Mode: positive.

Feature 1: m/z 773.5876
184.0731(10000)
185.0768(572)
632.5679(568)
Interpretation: The ion is C43H83NO8P+. Likely class: Glycerophospholipids. What was isolated is the M+1 isotope of that ion. (p = 0.98) The spectrum may be mixed. It comes off at 8.1 min. Collision energy 23.

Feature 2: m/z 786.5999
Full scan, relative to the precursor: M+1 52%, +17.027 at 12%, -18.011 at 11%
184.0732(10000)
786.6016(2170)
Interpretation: Best ion formula, uncertain: C44H85NO8P+. Likely class: Glycerophospholipids. (p = 0.87). It comes off at 8.1 min. Collision energy 23.
Peak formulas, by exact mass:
  184.0732: C5H15NO4P+
  786.6016: C44H85NO8P+ precursor

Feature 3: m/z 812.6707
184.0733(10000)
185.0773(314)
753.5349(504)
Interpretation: Probably SM 42:3;O2, C47H91N2O6P, as [M+H]+. What was isolated is the M+1 isotope of that ion. (p = 0.89) The spectrum may be mixed. It comes off at 8.2 min. Collision energy 23.

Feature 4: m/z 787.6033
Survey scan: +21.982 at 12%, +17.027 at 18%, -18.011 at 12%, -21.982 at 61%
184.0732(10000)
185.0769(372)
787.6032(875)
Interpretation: The ion is C44H85NO8P+. Likely class: Glycerophospholipids. What was isolated is the M+1 isotope of that ion. (p = 0.98). It comes off at 8.2 min. Collision energy 23.

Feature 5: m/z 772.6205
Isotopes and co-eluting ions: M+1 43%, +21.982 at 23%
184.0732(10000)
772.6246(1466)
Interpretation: Probably PC O-36:2, C44H86NO7P, as [M+H]+. (p = 0.90). It comes off at 8.2 min. Collision energy 23.
Peak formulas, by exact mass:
  184.0732: C5H15NO4P+
  772.6246: C44H87NO7P+ precursor

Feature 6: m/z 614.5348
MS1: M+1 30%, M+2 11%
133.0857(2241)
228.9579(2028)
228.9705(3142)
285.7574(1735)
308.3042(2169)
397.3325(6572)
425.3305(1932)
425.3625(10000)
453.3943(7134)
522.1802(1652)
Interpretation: The ion is C36H72NO6+. A better scan would help confirm this. It comes off at 8.2 min. Collision energy 23.

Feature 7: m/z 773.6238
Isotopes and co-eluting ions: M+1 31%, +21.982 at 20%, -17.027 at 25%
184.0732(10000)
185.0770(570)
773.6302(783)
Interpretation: Probably PC O-36:2, C44H86NO7P, as [M+H]+. What was isolated is the M+1 isotope of that ion. (p = 0.77). It comes off at 8.2 min. Collision energy 23.

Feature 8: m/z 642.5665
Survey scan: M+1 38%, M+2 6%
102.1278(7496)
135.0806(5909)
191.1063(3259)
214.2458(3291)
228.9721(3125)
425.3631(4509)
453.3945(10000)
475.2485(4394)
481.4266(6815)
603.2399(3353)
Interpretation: Best ion formula, uncertain: C38H76NO6+. (p = 0.83). It comes off at 8.3 min. Collision energy 23.
Peak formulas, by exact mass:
  135.0806: C9H11O+
  191.1063: C12H15O2+
  425.3631: C26H49O4+
  453.3945: C28H53O4+ loss of C10H23NO2
  481.4266: C30H57O4+ loss of C8H19NO2

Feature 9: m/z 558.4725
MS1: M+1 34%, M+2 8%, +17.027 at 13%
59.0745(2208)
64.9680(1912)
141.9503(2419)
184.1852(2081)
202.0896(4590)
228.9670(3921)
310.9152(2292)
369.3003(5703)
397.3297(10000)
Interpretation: The ion is C32H64NO6+. A better scan would help confirm this. Some main peaks are unassigned, so the spectrum may be mixed. It comes off at 8.3 min. Collision energy 23.

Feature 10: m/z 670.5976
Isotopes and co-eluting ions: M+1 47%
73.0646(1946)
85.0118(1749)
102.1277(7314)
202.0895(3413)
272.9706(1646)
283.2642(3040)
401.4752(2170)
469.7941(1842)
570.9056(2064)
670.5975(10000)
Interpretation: The ion is C40H80NO6+. A better scan would help confirm this. It comes off at 8.3 min. Collision energy 23.

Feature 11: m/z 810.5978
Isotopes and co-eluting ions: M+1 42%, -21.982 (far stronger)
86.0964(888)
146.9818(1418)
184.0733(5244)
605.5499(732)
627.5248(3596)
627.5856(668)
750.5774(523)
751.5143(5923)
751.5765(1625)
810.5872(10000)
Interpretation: Best ion formula, uncertain: C46H85NO8P+. A better scan would help confirm this. (p = 0.73). It comes off at 8.3 min. Collision energy 23.
Peak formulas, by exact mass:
  86.0964: C5H12N+
  184.0733: C5H15NO4P+
  605.5499: C39H73O4+
  627.5856: C39H80O3P+ loss of C7H5NO5
  750.5774: C44H81NO6P+ loss of C2H4O2

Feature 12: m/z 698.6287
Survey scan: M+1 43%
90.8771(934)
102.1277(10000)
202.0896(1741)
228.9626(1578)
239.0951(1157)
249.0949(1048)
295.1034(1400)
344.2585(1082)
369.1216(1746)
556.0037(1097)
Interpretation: Best ion formula, uncertain: C42H84NO6+. A better scan would help confirm this. (p = 0.75). It comes off at 8.3 min. Collision energy 23.
Peak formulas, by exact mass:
  102.1277: C6H16N+
  344.2585: C22H34NO2+

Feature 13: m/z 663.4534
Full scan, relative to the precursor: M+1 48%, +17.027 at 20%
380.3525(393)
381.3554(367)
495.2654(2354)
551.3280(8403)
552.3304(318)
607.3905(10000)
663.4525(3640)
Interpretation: [M+H]+ of C42H63O4P, probably Tris(2,4-di-tert-butylphenyl)phosphate, CC(C)(C)c1ccc(OP(=O)(Oc2ccc(C(C)(C)C)cc2C(C)(C)C)Oc2ccc(C(C)(C)C)cc2C(C)(C)C)c(C(C)(C)C)c1. Likely class: Organic phosphoric acids and derivatives. (p = 0.78). It comes off at 8.3 min. Collision energy 23.
Peak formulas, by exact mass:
  495.2654: C30H40O4P+ loss of C12H24
  551.3280: C34H48O4P+ loss of C8H16
  607.3905: C38H56O4P+ loss of C4H8
  663.4525: C42H64O4P+ precursor
Candidates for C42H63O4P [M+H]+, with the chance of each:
  Tris(2,4-di-tert-butylphenyl)phosphate, CC(C)(C)c1ccc(OP(=O)(Oc2ccc(C(C)(C)C)cc2C(C)(C)C)Oc2ccc(C(C)(C)C)cc2C(C)(C)C)c(C(C)(C)C)c1, p=0.78
  other, p=0.22

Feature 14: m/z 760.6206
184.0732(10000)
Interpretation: Probably PC O-35:1, C43H86NO7P, as [M+H]+. A better scan would help confirm this. (p = 0.84) The spectrum may be mixed. It comes off at 8.4 min. Collision energy 23.
Peak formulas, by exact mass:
  184.0732: C5H15NO4P+

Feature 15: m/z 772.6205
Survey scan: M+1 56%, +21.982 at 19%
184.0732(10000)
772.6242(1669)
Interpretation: Ion C44H87NO7P+, likely [M+H]+ of C44H86NO7P; structure open. (p = 0.87). It comes off at 8.4 min. Collision energy 23.
Peak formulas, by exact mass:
  184.0732: C5H15NO4P+
  772.6242: C44H87NO7P+ precursor

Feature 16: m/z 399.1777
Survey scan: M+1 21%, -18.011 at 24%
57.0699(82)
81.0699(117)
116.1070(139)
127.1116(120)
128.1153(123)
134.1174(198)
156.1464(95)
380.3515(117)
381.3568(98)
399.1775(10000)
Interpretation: Best ion formula, uncertain: C21H28NaO6+. Another ion of the same compound would help confirm this. It comes off at 8.4 min. Collision energy 23.

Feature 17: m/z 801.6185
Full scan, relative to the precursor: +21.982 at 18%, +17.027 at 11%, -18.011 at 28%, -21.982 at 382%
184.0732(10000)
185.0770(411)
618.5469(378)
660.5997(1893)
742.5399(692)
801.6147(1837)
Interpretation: The ion is C45H87NO8P+. Likely class: Glycerophospholipids. What was isolated is the M+1 isotope of that ion. (p = 0.98). It comes off at 8.4 min. Collision energy 23.

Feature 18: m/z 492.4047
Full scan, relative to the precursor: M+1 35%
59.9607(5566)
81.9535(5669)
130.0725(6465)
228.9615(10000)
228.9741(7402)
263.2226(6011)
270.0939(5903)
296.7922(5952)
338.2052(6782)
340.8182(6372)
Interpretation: Best ion formula, uncertain: C30H54NO4+. A better scan would help confirm this. Some main peaks are unassigned, so the spectrum may be mixed. It comes off at 8.5 min. Collision energy 23.

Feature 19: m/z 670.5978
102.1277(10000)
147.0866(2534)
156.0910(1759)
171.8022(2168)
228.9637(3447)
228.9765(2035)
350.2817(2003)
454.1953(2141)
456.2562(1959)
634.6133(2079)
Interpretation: The ion is C40H80NO6+. A better scan would help confirm this. The spectrum may be mixed. It comes off at 8.5 min. Collision energy 23.

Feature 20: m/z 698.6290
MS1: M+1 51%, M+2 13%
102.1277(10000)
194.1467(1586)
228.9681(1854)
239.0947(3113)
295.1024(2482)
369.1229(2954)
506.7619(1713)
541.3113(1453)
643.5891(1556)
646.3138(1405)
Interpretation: Best ion formula, uncertain: C42H84NO6+. A better scan would help confirm this. It comes off at 8.6 min. Collision energy 23.

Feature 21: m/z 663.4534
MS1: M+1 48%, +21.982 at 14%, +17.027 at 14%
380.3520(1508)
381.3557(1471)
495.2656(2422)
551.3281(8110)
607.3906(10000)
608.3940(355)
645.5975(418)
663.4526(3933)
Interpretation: [M+H]+ of C42H63O4P, probably Tris(2,4-di-tert-butylphenyl)phosphate, CC(C)(C)c1ccc(OP(=O)(Oc2ccc(C(C)(C)C)cc2C(C)(C)C)Oc2ccc(C(C)(C)C)cc2C(C)(C)C)c(C(C)(C)C)c1. Likely class: Organic phosphoric acids and derivatives. (p = 0.78). It comes off at 8.6 min. Collision energy 23.
Peak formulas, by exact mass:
  495.2656: C30H40O4P+ loss of C12H24
  551.3281: C34H48O4P+ loss of C8H16
  607.3906: C38H56O4P+ loss of C4H8
  663.4526: C42H64O4P+ precursor
Candidates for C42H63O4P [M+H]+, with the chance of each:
  Tris(2,4-di-tert-butylphenyl)phosphate, CC(C)(C)c1ccc(OP(=O)(Oc2ccc(C(C)(C)C)cc2C(C)(C)C)Oc2ccc(C(C)(C)C)cc2C(C)(C)C)c(C(C)(C)C)c1, p=0.78
  other, p=0.22

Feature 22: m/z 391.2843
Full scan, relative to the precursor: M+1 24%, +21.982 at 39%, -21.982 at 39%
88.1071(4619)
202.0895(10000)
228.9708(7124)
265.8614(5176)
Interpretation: Best ion formula, uncertain: C24H39O4+. Another ion of the same compound would help confirm this. Some main peaks are unassigned, so the spectrum may be mixed. It comes off at 8.6 min. Collision energy 23.

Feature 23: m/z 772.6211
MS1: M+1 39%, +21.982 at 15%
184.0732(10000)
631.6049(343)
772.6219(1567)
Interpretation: Ion C44H87NO7P+, likely [M+H]+ of C44H86NO7P; structure open. Likely class: Glycerophospholipids. (p = 0.83). It comes off at 8.6 min. Collision energy 23.
Peak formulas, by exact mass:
  184.0732: C5H15NO4P+
  772.6219: C44H87NO7P+ precursor

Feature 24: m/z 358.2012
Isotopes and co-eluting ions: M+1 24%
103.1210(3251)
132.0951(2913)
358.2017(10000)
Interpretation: Best ion formula, uncertain: C21H28NO4+. A better scan would help confirm this. It comes off at 8.6 min. Collision energy 23.

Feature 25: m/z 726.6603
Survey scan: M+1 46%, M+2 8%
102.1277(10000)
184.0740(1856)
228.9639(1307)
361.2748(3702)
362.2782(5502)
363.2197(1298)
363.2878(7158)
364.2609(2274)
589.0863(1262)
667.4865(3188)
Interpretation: Best ion formula, uncertain: C44H88NO6+. It comes off at 8.6 min. Collision energy 23.

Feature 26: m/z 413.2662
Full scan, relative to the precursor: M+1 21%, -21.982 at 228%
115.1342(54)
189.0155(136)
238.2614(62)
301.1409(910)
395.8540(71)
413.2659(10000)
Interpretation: [M+Na]+ of C24H38O4; a weak lead is Diisooctyl phthalate, CC(C)CCCCCOC(=O)c1ccccc1C(=O)OCCCCCC(C)C or something close to it. (p = 0.64). It comes off at 8.6 min. Collision energy 23.
Peak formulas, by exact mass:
  189.0155: C8H6NaO4+
  301.1409: C16H22NaO4+ loss of C8H16
  413.2659: C24H38NaO4+ precursor
Candidates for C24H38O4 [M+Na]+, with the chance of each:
  Dioctyl Phthalate, CCCCCCCCOC(=O)c1ccccc1C(=O)OCCCCCCCC, p=0.30
  Diisooctyl phthalate, CC(C)CCCCCOC(=O)c1ccccc1C(=O)OCCCCCC(C)C, p=0.26
  CCCCCCC(C)OC(=O)c1ccccc1C(=O)OC(C)CCCCCC, p=0.04
  other, p=0.40

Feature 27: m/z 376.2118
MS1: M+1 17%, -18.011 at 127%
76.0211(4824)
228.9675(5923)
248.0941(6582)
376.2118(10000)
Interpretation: Best ion formula, uncertain: C21H30NO5+. Another ion of the same compound would help confirm this. It comes off at 8.6 min. Collision energy 23.

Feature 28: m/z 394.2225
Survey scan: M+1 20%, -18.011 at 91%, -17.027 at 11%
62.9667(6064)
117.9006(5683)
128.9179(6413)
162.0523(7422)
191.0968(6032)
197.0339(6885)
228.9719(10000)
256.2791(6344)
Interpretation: Best ion formula, uncertain: C21H32NO6+. A better scan would help confirm this. Some main peaks are unassigned, so the spectrum may be mixed. It comes off at 8.6 min. Collision energy 23.

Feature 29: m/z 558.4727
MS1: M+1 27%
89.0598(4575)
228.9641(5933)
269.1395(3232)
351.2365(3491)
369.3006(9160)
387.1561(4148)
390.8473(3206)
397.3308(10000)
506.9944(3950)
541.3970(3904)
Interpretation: Best ion formula, uncertain: C32H64NO6+. It comes off at 8.6 min. Collision energy 23.

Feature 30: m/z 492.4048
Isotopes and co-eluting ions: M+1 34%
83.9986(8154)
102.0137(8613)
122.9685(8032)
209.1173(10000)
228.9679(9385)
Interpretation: Best ion formula, uncertain: C30H54NO4+. Some main peaks are unassigned, so the spectrum may be mixed. It comes off at 8.7 min. Collision energy 23.

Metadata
Source: Homo sapiens
MS platform: Thermo Orbitrap Exploris 240
Study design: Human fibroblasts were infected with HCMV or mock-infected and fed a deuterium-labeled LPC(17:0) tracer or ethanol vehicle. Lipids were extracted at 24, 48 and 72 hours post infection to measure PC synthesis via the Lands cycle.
Strain: HFF-hTERT fibroblasts
Treatment: HCMV infection (TB40/E-GFP)
Time: 48 hours post infection
Material: cultured fibroblast cells
Project: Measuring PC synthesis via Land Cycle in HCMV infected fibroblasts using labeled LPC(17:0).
